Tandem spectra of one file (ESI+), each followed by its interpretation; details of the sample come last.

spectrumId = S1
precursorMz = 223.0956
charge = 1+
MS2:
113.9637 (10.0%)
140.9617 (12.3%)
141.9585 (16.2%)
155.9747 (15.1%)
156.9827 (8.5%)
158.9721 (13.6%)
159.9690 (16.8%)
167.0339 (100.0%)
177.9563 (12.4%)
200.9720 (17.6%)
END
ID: C12H15O4+; most likely C12H14O4 as [M+H]+. No structure assigned. Some main peaks are unassigned, so the spectrum may be mixed. tR 7.4 min.

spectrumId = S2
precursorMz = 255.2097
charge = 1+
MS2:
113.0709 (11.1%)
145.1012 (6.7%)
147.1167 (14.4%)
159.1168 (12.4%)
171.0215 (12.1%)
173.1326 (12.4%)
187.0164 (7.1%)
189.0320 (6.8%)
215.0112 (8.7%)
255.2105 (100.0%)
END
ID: Composition C19H27+; not identified further. This scan alone may not settle the call. (p = 0.93). tR 7.4 min.
Annotated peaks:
145.1012 = C11H13+
147.1167 = C11H15+
159.1168 = C12H15+ loss of C7H12
173.1326 = C13H17+ loss of C6H10
255.2105 = C19H27+ precursor

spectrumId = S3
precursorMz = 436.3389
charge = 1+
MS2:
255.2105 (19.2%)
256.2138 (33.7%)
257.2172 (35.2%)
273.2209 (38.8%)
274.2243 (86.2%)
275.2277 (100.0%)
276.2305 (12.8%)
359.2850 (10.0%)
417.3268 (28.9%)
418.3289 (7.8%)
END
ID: No confident formula. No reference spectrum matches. tR 7.4 min.

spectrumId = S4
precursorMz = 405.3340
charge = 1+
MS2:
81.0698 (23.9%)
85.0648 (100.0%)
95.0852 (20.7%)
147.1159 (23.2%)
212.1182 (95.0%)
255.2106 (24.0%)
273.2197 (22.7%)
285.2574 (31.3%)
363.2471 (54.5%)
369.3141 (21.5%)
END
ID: Ion formula probably C26H45O3+. (p = 0.79). tR 7.4 min.
Annotated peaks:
81.0698 = C6H9+
85.0648 = C5H9O+
95.0852 = C7H11+
147.1159 = C11H15+
285.2574 = C21H33+
369.3141 = C26H41O+ loss of 2 H2O
Candidates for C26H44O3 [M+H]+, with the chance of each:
CC(C)(O)CCC(C)(O)C1CCC2C3CC=C4CC(O)CCC4(C)C3CCC21C (16%)
CC(CCCC(C)(C)O)C1CCC2C(=CC=C3CC(O)CC(O)C3)CCCC21C (12%)
CC12CCC3C(CCC4CC(OC5CCCOC5)CCC43C)C1CCC2CCO (9%)
CC(C)CCC(O)C(O)C1CCC2C3CC=C4CC(O)CCC4(C)C3CCC12C (5%)
not listed (58%)

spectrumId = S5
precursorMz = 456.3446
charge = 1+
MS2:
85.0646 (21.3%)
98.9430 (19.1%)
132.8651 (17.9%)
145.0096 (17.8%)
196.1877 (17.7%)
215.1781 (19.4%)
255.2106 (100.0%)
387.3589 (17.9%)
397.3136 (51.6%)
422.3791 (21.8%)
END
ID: Ion formula probably C29H46NO3+. tR 7.7 min.

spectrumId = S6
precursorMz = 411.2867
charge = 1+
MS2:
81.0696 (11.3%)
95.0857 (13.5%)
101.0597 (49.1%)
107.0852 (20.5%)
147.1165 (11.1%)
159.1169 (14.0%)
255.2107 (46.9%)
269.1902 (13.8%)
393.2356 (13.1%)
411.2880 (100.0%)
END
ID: Composition C27H39O3+; not identified further. This scan alone may not settle the call. (p = 0.90). tR 7.8 min.
Annotated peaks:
81.0696 = C6H9+
95.0857 = C7H11+
101.0597 = C5H9O2+
107.0852 = C8H11+
147.1165 = C11H15+
159.1169 = C12H15+
255.2107 = C19H27+
269.1902 = C19H25O+
411.2880 = C27H39O3+ precursor

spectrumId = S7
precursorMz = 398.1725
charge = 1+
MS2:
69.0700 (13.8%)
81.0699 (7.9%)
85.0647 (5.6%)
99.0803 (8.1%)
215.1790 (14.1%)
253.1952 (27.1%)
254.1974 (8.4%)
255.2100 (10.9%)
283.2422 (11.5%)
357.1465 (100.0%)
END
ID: Fragments with one fitting formula: 99.0803 C6H11O+, 85.0647 C5H9O+, 81.0699 C6H9+, 69.0700 C5H9+. No confident formula. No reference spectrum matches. tR 7.8 min.

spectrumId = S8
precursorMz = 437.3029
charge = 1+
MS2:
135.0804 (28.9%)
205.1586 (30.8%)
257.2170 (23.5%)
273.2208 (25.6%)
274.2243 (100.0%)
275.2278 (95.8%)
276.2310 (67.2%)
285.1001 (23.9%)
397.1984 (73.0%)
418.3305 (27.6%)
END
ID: Ion formula probably C29H41O3+. Some main peaks are unassigned, so the spectrum may be mixed. tR 7.8 min.

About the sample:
Sample origin: Ovis aries
Acquired on: Q Exactive
Sample metadata: method: LC-MS/MS, Q Exactive, DDA; material: feces; extract: 50% methanol
Dataset: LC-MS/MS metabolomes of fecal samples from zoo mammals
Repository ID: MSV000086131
